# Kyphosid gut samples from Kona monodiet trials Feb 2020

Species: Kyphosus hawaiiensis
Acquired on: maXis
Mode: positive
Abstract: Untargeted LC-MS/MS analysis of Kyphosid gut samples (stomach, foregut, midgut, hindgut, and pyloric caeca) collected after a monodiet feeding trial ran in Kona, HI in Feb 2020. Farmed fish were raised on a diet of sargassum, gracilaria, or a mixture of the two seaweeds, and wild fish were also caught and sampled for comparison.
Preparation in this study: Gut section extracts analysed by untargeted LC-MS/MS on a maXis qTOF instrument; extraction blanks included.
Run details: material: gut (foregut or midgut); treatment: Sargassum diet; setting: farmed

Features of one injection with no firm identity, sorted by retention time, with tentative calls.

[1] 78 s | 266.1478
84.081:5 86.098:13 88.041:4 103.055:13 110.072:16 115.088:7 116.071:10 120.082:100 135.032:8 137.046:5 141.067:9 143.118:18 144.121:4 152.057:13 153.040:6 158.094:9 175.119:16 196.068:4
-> Low-mass fragments fit 143.118 C7H15N2O+, 141.067 C6H9N2O2+, 116.071 C5H10NO2+, 84.081 C5H10N+. No confident formula. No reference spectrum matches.

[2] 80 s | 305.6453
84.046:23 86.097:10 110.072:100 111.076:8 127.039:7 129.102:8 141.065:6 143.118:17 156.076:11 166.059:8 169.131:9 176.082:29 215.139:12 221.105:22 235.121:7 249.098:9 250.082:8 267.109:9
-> Low-mass fragments fit 86.097 C5H12N+. No confident formula. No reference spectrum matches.

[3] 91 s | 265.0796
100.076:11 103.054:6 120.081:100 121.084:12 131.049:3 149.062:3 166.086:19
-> Low-mass fragments fit 100.076 C5H10NO+. Ranked ion formulas (unconfirmed): C16H13N2S+ (score 0.17, explains 39%). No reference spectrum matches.

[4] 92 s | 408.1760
103.055:3 120.081:100[C8H10N+] 121.084:9 127.051:10[C5H7N2O2+] 131.050:4[C9H7O+] 149.060:5[C9H9O2+] 166.086:50[C9H12NO2+] 167.089:5
-> Likely formula C19H25N3O7 ([M+H]+, ion C19H26N3O7+).

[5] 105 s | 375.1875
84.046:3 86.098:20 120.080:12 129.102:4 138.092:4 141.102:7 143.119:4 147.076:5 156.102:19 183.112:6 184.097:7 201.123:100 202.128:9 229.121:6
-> Best ion formula, uncertain: C15H27N4O7+. The call may need more than this one scan.

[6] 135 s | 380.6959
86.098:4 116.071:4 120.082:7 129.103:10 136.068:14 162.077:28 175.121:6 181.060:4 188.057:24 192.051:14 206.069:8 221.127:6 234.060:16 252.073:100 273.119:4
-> Low-mass fragments fit 162.077 C7H8N5+, 129.103 C6H13N2O+. No confident formula. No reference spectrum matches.

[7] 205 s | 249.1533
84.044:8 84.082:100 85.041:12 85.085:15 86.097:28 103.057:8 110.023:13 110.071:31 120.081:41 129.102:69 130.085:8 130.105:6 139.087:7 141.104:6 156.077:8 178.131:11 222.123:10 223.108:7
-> No confident formula. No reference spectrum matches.

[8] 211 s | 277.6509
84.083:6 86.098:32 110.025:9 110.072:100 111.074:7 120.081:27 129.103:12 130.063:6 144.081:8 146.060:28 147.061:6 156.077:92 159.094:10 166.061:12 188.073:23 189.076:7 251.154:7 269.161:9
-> No confident formula. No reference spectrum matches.

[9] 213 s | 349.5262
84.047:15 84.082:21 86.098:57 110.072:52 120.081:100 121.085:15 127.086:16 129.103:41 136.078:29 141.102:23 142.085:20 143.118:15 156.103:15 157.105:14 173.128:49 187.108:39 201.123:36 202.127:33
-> Low-mass fragments fit 143.118 C7H15N2O+, 129.103 C6H13N2O+, 127.086 C6H11N2O+, 120.081 C8H10N+, 110.072 C5H8N3+, 84.082 C5H10N+. Possible markers: 120.081 (phenylalanine immonium), 110.072 (histidine immonium), 84.082 (lysine or pipecolate immonium). No confident formula. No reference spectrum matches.

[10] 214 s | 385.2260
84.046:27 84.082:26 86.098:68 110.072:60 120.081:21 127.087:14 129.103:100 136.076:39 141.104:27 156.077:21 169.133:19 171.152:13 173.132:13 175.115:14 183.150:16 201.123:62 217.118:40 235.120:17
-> Low-mass fragments fit 136.076 C8H10NO+, 129.103 C6H13N2O+, 127.087 C6H11N2O+, 120.081 C8H10N+, 110.072 C5H8N3+. Possible markers: 136.076 (tyrosine immonium), 120.081 (phenylalanine immonium), 110.072 (histidine immonium). No confident formula. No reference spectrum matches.

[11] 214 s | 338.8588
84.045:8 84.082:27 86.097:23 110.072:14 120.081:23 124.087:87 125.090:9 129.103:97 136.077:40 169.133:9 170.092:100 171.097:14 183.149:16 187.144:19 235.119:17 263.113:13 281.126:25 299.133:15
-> Low-mass fragments fit 129.103 C6H13N2O+, 124.087 C6H10N3+, 120.081 C8H10N+, 110.072 C5H8N3+. Possible markers: 120.081 (phenylalanine immonium). No confident formula. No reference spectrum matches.

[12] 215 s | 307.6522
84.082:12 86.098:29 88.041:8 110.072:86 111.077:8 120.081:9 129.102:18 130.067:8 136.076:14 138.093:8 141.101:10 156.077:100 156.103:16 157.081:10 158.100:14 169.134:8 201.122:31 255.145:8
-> Low-mass fragments fit 84.082 C5H10N+. No confident formula. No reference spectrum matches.

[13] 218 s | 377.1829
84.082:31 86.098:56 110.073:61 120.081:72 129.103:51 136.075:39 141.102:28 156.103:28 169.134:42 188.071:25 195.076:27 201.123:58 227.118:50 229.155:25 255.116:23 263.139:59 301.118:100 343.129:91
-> Low-mass fragments fit 169.134 C9H17N2O+, 156.103 C8H14NO2+, 129.103 C6H13N2O+, 120.081 C8H10N+. Possible markers: 120.081 (phenylalanine immonium). No confident formula. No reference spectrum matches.

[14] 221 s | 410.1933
84.082:7[C5H10N+] 86.098:33 103.055:7[C8H7+] 110.072:20[C5H8N3+] 120.081:100[C8H10N+] 121.084:9 129.102:16[C6H13N2O+] 136.076:25[C8H10NO+] 138.093:6 141.102:14[C7H13N2O+] 156.102:7[C8H14NO2+] 165.055:12[C9H9O3+] 169.134:21[C9H17N2O+] 183.113:16[C9H15N2O2+] 197.128:20 201.124:73[C9H17N2O3+] 215.139:8[C10H19N2O3+] 233.164:18
-> [M+H]+ of C19H27N3O7; a weak lead is Leu-Asp-Tyr, CC(C)CC(N)C(=O)NC(CC(=O)O)C(=O)NC(Cc1ccc(O)cc1)C(=O)O or something close to it. Class: Polypeptides.

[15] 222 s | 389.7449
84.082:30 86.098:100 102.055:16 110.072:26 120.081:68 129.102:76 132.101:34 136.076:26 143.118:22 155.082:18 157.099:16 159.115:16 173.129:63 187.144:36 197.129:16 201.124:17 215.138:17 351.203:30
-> Low-mass fragments fit 173.129 C8H17N2O2+, 155.082 C7H11N2O2+, 143.118 C7H15N2O+, 136.076 C8H10NO+, 120.081 C8H10N+, 110.072 C5H8N3+, 102.055 C4H8NO2+. Possible markers: 136.076 (tyrosine immonium), 120.081 (phenylalanine immonium), 110.072 (histidine immonium). No confident formula. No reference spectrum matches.

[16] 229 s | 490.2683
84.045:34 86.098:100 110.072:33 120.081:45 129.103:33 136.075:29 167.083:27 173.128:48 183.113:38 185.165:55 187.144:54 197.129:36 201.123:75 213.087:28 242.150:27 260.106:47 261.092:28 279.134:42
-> Low-mass fragments fit 129.103 C6H13N2O+, 120.081 C8H10N+, 84.045 C4H6NO+. Possible markers: 120.081 (phenylalanine immonium), 84.045 (glutamate or glutamine fragment). No confident formula. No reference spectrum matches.

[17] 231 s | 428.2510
84.082:34 86.098:69 102.056:33[C4H8NO2+] 120.081:81[C8H10N+] 129.102:82[C6H13N2O+] 136.076:31[C8H10NO+] 169.133:60 173.092:42[C7H13N2O3+] 175.119:34[C6H15N4O2+] 183.114:30[C9H15N2O2+] 186.059:25 187.145:100[C9H19N2O2+] 197.127:28[C8H15N5O+•] 201.087:25 201.123:26 213.086:25[C7H11N5O3+•] 215.139:85[C10H19N2O3+] 229.153:33
-> Best ion formula, uncertain: C19H34N5O6+. The call may need more than this one scan.

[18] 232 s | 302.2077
84.083:5 86.098:88 87.103:3 110.072:6[C5H8N3+] 120.082:10 129.102:5[C6H13N2O+] 132.103:8[C6H14NO2+] 143.118:100[C7H15N2O+] 144.119:9 159.095:5 171.112:3
-> Likely formula C14H27N3O4 ([M+H]+, ion C14H28N3O4+). A better scan would help confirm this.
Ranked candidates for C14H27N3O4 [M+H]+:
Gly-Ile-Ile, CCC(C)C(NC(=O)C(NC(=O)CN)C(C)CC)C(=O)O 0.15
Gly-Leu-Ile, CCC(C)C(NC(=O)C(CC(C)C)NC(=O)CN)C(=O)O 0.04
Gly-Ile-Leu, CCC(C)C(NC(=O)CN)C(=O)NC(CC(C)C)C(=O)O 0.04
something else 0.77

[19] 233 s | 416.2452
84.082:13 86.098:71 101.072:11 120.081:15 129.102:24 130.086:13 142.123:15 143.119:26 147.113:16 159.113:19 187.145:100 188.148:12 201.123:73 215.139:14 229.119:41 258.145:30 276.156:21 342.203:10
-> Low-mass fragments fit 147.113 C6H15N2O2+, 143.119 C7H15N2O+, 142.123 C8H16NO+, 130.086 C6H12NO2+, 129.102 C6H13N2O+, 120.081 C8H10N+. Possible markers: 120.081 (phenylalanine immonium). No confident formula. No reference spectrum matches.

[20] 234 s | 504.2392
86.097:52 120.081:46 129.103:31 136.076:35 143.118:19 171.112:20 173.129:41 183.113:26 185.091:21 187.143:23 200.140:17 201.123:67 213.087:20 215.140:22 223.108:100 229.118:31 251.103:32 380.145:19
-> Low-mass fragments fit 173.129 C8H17N2O2+, 143.118 C7H15N2O+, 129.103 C6H13N2O+, 120.081 C8H10N+. Possible markers: 120.081 (phenylalanine immonium). No confident formula. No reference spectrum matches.

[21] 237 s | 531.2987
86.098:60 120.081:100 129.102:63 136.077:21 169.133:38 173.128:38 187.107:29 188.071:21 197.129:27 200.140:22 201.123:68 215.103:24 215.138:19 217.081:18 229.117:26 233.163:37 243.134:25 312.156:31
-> Low-mass fragments fit 129.102 C6H13N2O+, 120.081 C8H10N+. Possible markers: 120.081 (phenylalanine immonium). No confident formula. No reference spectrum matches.

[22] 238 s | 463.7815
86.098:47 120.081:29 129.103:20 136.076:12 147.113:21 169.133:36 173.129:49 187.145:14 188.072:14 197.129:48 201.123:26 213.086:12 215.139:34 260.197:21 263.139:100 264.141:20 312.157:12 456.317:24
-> Low-mass fragments fit 173.129 C8H17N2O2+, 147.113 C6H15N2O2+, 129.103 C6H13N2O+, 120.081 C8H10N+. Possible markers: 120.081 (phenylalanine immonium). No confident formula. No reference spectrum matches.

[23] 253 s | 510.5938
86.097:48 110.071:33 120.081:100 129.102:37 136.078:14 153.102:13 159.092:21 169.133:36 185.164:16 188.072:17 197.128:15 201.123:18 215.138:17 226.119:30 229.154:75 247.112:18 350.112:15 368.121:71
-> Low-mass fragments fit 159.092 C10H11N2+, 129.102 C6H13N2O+, 120.081 C8H10N+, 110.071 C5H8N3+. Possible markers: 159.092 (tryptophan immonium), 120.081 (phenylalanine immonium), 110.071 (histidine immonium). No confident formula. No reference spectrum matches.

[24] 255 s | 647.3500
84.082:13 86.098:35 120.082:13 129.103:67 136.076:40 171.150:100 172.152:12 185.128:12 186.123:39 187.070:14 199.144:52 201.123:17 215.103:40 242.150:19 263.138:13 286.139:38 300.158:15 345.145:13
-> Low-mass fragments fit 171.150 C9H19N2O+, 136.076 C8H10NO+, 129.103 C6H13N2O+. Possible markers: 136.076 (tyrosine immonium). No confident formula. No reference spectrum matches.

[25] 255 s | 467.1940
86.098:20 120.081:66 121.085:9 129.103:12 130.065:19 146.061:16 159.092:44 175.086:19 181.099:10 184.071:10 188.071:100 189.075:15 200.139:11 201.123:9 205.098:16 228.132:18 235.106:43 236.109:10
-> Low-mass fragments fit 159.092 C10H11N2+, 130.065 C9H8N+, 129.103 C6H13N2O+, 120.081 C8H10N+. Possible markers: 159.092 (tryptophan immonium), 130.065 (indole methylene), 120.081 (phenylalanine immonium). No confident formula. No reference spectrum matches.
